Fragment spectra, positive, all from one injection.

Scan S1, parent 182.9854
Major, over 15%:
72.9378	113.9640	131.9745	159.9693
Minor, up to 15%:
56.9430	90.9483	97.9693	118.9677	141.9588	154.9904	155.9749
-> Reads as inorganic or metal-containing ion. tR 839 s.

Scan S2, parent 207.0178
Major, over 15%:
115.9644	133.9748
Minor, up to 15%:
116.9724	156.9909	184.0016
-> Reads as inorganic or metal-containing ion. This scan alone may not settle the call. tR 839 s.

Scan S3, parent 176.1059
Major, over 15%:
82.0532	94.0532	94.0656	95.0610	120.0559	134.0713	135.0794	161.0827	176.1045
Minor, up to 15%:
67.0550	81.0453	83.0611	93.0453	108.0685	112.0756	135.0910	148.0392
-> Fragments with one fitting formula: 161.0827 C8H9N4+, 134.0713 C7H8N3+, 120.0559 C6H6N3+, 112.0756 C6H10NO+, 94.0656 C6H8N+. tR 853 s.

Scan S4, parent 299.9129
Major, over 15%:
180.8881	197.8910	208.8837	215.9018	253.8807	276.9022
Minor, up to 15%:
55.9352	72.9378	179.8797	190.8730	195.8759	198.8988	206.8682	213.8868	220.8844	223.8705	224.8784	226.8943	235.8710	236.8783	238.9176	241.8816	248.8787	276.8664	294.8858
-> Reads as inorganic or metal-containing ion. tR 840 s.

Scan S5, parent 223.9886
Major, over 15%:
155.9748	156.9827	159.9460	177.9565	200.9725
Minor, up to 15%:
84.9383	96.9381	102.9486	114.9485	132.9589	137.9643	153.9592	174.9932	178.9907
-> Reads as inorganic or metal-containing ion. tR 839 s.

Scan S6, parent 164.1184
Major, over 15%:
82.0658 [C5H8N+ (C4H6N2 lost)]	113.9640	123.0919 [C7H11N2+ (C2H3N lost)]	131.9743	164.1183 [C9H14N3+ (precursor)]
Minor, up to 15%:
54.0346 [C3H4N+ (C6H10N2 lost)]	55.0378	55.0549 [C4H7+ (C5H7N3 lost)]	72.9375	81.0451 [C4H5N2+ (C5H9N lost)]	82.0484	88.0218	90.9482	91.0291 [C5H3N2+ (C4H11N lost)]	99.9485	116.0529	122.0712 [C6H8N3+ (C3H6 lost)]	132.0556	140.9727	150.0456
-> Ion formula C9H14N3+; adduct and structure open. This scan alone may not settle the call. tR 846 s.

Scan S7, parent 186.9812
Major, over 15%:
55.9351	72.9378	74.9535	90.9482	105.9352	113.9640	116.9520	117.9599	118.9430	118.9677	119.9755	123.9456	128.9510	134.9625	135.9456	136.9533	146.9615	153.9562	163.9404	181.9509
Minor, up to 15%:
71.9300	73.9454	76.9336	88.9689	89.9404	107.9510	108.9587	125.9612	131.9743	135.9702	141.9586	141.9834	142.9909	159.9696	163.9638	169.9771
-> Reads as inorganic or metal-containing ion. tR 840 s.

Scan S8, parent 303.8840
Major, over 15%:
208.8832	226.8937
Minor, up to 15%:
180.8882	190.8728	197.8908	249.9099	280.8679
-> Reads as inorganic or metal-containing ion. tR 840 s.

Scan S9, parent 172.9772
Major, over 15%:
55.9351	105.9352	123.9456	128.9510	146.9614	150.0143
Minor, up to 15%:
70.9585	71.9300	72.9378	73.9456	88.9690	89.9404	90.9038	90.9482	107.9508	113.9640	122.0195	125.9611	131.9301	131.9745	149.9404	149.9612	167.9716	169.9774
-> Reads as inorganic or metal-containing ion. tR 840 s.

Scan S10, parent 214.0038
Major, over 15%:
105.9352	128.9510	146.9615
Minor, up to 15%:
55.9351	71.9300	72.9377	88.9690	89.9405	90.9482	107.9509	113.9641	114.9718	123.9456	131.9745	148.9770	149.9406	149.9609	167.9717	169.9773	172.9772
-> Reads as inorganic or metal-containing ion. tR 840 s.

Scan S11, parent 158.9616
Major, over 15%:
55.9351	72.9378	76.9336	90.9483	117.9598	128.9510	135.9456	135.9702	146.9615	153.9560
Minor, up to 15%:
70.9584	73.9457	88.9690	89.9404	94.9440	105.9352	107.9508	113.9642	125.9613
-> Reads as inorganic or metal-containing ion. tR 839 s.

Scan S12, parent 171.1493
Major, over 15%:
72.0451 [C3H6NO+ (C6H13N lost)]	83.0862 [C6H11+ (C3H8N2O lost)]	89.0715 [C3H9N2O+ (C6H10 lost)]	171.1494 [C9H19N2O+ (precursor)]
Minor, up to 15%:
55.0550 [C4H7+ (C5H12N2O lost)]	74.0607 [C3H8NO+ (C6H11N lost)]	147.9696
-> Likely formula C9H18N2O ([M+H]+, ion C9H19N2O+). tR 842 s.
Candidates for C9H18N2O [M+H]+, with the chance of each: 0.15 3-Cyclohexyl-1,1-dimethylurea, CN(C)C(=O)NC1CCCCC1; 0.85 not listed

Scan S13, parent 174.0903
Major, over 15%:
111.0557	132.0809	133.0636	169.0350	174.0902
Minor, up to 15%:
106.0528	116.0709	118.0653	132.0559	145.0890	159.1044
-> Losses from the precursor: C2H2O to 132.0809. Fragments with one fitting formula: 132.0809 C9H10N+, 132.0559 C7H6N3+, 118.0653 C8H8N+. tR 842 s.

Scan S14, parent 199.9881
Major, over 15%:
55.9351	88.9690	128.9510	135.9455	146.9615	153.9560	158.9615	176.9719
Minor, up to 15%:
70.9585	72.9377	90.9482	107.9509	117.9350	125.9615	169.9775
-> Reads as inorganic or metal-containing ion. tR 840 s.

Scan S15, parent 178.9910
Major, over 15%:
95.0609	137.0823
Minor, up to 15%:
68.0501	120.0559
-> Reads as inorganic or metal-containing ion. This scan alone may not settle the call. tR 841 s.

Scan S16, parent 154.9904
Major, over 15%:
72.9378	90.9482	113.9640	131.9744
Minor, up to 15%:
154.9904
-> Reads as inorganic or metal-containing ion. tR 840 s.

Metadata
Mass spectrometer: Q Exactive HF
Preparation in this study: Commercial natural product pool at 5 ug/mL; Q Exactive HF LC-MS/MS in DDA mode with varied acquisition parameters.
Method: DDA, dynamic exclusion on
Material: commercial natural products pool
Dose: 5 ug/mL
Data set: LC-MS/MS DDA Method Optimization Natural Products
